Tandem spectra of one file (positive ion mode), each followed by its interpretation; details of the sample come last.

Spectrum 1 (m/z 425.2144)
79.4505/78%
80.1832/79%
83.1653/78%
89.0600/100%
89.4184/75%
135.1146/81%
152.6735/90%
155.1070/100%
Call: Tentative composition C20H34NaO8+. This ion alone may not settle the call. Much of the strong signal is not assigned to this ion. The spectrum may be mixed. Retention 0.6 min. Collision energy 30.

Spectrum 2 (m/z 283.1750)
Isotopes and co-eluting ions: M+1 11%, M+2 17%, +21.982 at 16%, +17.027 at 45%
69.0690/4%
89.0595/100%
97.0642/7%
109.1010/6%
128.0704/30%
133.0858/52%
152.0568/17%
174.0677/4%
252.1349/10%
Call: [M+H]+ of C12H26O7; best candidate, uncertain: Hexaethylene glycol, OCCOCCOCCOCCOCCOCCO. Class: Organooxygen compounds. Retention 0.6 min. Collision energy 30.
Chance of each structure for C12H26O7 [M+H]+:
- Hexaethylene glycol, OCCOCCOCCOCCOCCOCCO 64%
- something else 36%
Peak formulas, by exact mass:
- 133.0858 C6H13O3+
- 109.1010 C8H13+
- 97.0642 C6H9O+
- 89.0595 C4H9O2+

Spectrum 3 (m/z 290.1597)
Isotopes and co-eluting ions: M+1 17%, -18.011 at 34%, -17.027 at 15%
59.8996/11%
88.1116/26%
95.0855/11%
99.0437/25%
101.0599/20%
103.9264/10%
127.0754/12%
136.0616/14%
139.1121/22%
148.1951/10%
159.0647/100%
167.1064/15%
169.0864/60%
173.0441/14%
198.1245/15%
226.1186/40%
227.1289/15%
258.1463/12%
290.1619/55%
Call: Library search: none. No confident formula. By mass alone: 173.0441 C7H9O5+, 167.1064 C10H15O2+, 159.0647 C7H11O4+, 136.0616 C5H6N5+, 127.0754 C7H11O2+, 101.0599 C5H9O2+, 99.0437 C5H7O2+, 95.0855 C7H11+, 88.1116 C5H14N+. Retention 0.6 min. Collision energy 30.

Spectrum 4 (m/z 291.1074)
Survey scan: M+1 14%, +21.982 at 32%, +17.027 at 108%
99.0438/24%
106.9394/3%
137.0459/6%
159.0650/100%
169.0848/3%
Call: Composition C12H19O8+; not identified further. This scan alone may not settle the call. Retention 0.6 min. Collision energy 30.
Peak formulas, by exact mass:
- 159.0650 C7H11O4+
- 99.0438 C5H7O2+

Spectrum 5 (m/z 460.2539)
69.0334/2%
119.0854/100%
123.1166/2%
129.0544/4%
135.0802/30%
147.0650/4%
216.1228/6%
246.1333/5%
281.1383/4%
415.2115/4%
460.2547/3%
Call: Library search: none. Tentative formulas, best first: C22H38NO9+, score 0.92. The first would be C22H34O9 as [M+NH4]+. Under C22H38NO9+: peaks explained: 246.1333 C11H20NO5+, 216.1228 C10H18NO4+, 135.0802 C9H11O+, 129.0544 C6H9O3+, 119.0854 C9H11+. The spectrum may be mixed. Retention 0.6 min. Collision energy 30.

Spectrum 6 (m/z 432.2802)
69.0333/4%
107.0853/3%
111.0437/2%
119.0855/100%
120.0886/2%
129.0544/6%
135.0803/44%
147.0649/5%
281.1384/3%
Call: [M+NH4]+ of C18H38O10, probably Nonaethylene glycol, OCCOCCOCCOCCOCCOCCOCCOCCOCCO. Class: Organooxygen compounds. This scan alone may not settle the call. The spectrum may be mixed. Retention 0.6 min. Collision energy 30.
Chance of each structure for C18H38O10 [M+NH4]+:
- Nonaethylene glycol, OCCOCCOCCOCCOCCOCCOCCOCCOCCO 85%
- something else 15%
Peak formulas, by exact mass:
- 147.0649 C6H11O4+
- 135.0803 C9H11O+
- 129.0544 C6H9O3+
- 119.0855 C9H11+
- 69.0333 C4H5O+

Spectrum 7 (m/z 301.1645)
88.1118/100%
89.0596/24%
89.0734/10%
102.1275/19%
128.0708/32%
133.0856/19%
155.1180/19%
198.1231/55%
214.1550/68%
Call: Tentative composition C15H25O6+. This ion alone may not settle the call. Much of the strong signal is not assigned to this ion. The spectrum may be mixed. Retention 0.6 min. Collision energy 30.

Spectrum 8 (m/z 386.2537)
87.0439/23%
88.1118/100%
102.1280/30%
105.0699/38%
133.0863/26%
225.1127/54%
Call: Tentative composition C20H36NO6+. The spectrum may be mixed. Retention 0.6 min. Collision energy 30.
Peak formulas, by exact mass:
- 225.1127 C12H17O4+
- 133.0863 C6H13O3+
- 105.0699 C8H9+
- 102.1280 C6H16N+
- 88.1118 C5H14N+
- 87.0439 C4H7O2+

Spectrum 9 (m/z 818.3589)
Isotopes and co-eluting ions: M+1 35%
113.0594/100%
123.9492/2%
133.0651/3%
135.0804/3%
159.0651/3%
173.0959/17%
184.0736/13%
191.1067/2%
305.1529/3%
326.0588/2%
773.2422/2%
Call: Tentative composition C41H56NO16+. Retention 0.6 min. Collision energy 30.
Peak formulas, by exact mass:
- 184.0736 C9H12O4+•
- 173.0959 C12H13O+
- 113.0594 C6H9O2+

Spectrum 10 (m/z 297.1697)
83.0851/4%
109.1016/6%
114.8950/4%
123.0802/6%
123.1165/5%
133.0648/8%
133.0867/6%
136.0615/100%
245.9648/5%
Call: Tentative composition C16H25O5+. This ion alone may not settle the call. Much of the strong signal is not assigned to this ion. The spectrum may be mixed. Retention 0.6 min. Collision energy 30.

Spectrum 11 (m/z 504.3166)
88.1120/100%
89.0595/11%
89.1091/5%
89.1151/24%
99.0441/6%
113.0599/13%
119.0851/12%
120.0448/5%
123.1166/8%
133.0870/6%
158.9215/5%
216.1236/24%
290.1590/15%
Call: Tentative composition C25H46NO9+. The call may need more than this one scan. The spectrum may be mixed. Retention 0.6 min. Collision energy 30.
Peak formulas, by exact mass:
- 290.1590 C13H24NO6+
- 216.1236 C10H18NO4+
- 123.1166 C9H15+
- 119.0851 C9H11+
- 113.0599 C6H9O2+
- 99.0441 C5H7O2+
- 89.0595 C4H9O2+

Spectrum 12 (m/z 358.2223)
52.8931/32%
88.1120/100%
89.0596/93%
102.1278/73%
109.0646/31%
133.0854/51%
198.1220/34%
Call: Tentative composition C18H32NO6+. This scan alone may not settle the call. The spectrum may be mixed. Retention 0.6 min. Collision energy 30.
Peak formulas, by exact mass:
- 133.0854 C6H13O3+
- 109.0646 C7H9O+
- 102.1278 C6H16N+
- 89.0596 C4H9O2+
- 88.1120 C5H14N+

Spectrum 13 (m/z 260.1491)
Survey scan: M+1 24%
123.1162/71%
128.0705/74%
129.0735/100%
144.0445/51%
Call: Composition C12H22NO5+; not identified further. This scan alone may not settle the call. Retention 0.6 min. Collision energy 30.
Peak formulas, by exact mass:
- 144.0445 C9H6NO+
- 128.0705 C6H10NO2+
- 123.1162 C9H15+

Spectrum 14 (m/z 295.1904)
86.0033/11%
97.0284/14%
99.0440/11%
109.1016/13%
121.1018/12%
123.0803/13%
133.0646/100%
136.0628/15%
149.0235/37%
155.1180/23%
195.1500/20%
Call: Composition C17H27O4+; not identified further. This scan alone may not settle the call. The spectrum may be mixed. Retention 0.6 min. Collision energy 30.
Peak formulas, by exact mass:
- 149.0235 C8H5O3+
- 133.0646 C9H9O+
- 123.0803 C8H11O+
- 121.1018 C9H13+
- 109.1016 C8H13+
- 99.0440 C5H7O2+
- 97.0284 C5H5O2+

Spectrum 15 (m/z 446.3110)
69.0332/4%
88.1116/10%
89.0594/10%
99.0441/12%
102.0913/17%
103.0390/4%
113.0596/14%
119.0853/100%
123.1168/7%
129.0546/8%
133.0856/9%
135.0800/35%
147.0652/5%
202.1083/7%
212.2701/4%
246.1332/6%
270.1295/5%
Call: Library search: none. Tentative formulas, best first: C23H44NO7+, score 0.93. Under C23H44NO7+: main product ions: 246.1332 C11H20NO5+, 147.0652 C6H11O4+, 135.0800 C9H11O+, 133.0856 C6H13O3+, 129.0546 C6H9O3+, 123.1168 C9H15+, 119.0853 C9H11+, 113.0596 C6H9O2+, 103.0390 C4H7O3+, 102.0913 C5H12NO+, 99.0441 C5H7O2+, 89.0594 C4H9O2+, 88.1116 C5H14N+, 69.0332 C4H5O+. The spectrum may be mixed. Retention 0.6 min. Collision energy 30.

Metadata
Source: Caenorhabditis elegans
Acquired on: Thermo Orbitrap ID-X Tribrid
Sample: time: day 1 adult; method: positive mode lipidomics, C18; genotype: osm-8(dr170) ptr-23(dr180) double mutant; material: whole worms (day 1 adults); medium: NGM plates with OP50, 51 mM NaCl; sample source: C.Elegans tissue
Project: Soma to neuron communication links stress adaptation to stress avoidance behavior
